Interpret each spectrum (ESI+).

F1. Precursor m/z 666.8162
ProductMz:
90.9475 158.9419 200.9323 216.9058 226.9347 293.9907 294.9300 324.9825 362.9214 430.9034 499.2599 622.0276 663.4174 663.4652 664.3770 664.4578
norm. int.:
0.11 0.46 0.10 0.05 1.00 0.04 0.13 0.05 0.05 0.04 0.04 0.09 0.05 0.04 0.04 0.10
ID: Likely inorganic or metal-containing ion. (p = 0.80). Eluted at 10.0 min.

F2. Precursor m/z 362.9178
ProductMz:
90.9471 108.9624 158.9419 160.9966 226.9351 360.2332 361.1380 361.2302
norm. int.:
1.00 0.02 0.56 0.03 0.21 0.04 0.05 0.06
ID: Likely inorganic or metal-containing ion. (p = 0.80). Eluted at 10.4 min.

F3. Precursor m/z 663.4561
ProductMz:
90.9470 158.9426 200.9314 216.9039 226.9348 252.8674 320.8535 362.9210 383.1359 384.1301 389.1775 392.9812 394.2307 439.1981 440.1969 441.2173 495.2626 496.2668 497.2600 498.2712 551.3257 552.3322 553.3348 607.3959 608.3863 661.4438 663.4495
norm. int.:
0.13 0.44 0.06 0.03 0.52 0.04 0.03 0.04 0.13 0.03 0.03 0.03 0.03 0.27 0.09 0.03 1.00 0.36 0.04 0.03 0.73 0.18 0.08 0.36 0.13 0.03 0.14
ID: Likely Tris(2,4-di-tert-butylphenyl)phosphate, CC(C)(C)c1ccc(OP(=O)(Oc2ccc(C(C)(C)C)cc2C(C)(C)C)Oc2ccc(C(C)(C)C)cc2C(C)(C)C)c(C(C)(C)C)c1 (C42H63O4P, [M+H]+). Likely class: Organic phosphoric acids and derivatives. A better scan would help confirm this. (p = 0.78). Eluted at 10.2 min.
Peaks:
607.3959 C38H56O4P+ (loss of C4H8)
551.3257 C34H48O4P+
495.2626 C30H40O4P+
439.1981 C26H32O4P+
Candidates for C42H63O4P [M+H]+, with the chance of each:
Tris(2,4-di-tert-butylphenyl)phosphate, CC(C)(C)c1ccc(OP(=O)(Oc2ccc(C(C)(C)C)cc2C(C)(C)C)Oc2ccc(C(C)(C)C)cc2C(C)(C)C)c(C(C)(C)C)c1, p=0.78
none of these, p=0.22

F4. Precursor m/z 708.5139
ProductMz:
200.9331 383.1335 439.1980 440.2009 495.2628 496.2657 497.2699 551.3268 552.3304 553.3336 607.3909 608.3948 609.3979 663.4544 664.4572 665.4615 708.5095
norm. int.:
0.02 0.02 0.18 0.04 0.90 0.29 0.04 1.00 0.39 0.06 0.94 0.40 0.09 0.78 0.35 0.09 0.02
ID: Mass differences fit C2H7N to 663.4544. Ranked ion formulas (unconfirmed): C37H75NO9P+, score 0.08. Eluted at 10.1 min.

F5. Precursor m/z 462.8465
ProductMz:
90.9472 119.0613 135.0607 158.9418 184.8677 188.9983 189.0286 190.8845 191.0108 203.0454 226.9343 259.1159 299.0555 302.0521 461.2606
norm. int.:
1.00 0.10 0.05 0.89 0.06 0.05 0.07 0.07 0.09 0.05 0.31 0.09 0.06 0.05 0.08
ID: Likely inorganic or metal-containing ion. (p = 0.80). Eluted at 10.0 min.

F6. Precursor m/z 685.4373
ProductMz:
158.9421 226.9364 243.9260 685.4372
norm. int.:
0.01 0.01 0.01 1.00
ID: The ion is C42H63NaO4P+. Another ion of the same compound would help confirm this. Eluted at 10.2 min.

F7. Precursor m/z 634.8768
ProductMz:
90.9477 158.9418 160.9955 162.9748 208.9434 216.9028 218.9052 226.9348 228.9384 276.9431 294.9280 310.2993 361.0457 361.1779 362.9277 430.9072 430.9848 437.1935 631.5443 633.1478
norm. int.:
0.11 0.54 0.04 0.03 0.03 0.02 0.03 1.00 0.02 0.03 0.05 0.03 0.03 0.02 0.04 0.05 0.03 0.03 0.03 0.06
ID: Likely inorganic or metal-containing ion. (p = 0.80). Eluted at 10.4 min.

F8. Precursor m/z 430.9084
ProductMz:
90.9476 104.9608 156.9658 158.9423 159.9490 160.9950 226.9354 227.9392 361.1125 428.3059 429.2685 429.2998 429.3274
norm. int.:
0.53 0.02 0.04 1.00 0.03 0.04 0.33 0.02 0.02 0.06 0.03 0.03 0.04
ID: Likely inorganic or metal-containing ion. (p = 0.80). Eluted at 10.2 min.

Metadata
Organism: Cyanobacteria
Acquired on: maXis
Method: C18 reversed phase, ESI, maXis Q-TOF
Project: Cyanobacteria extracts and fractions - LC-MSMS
Tags: Cyanobacteria
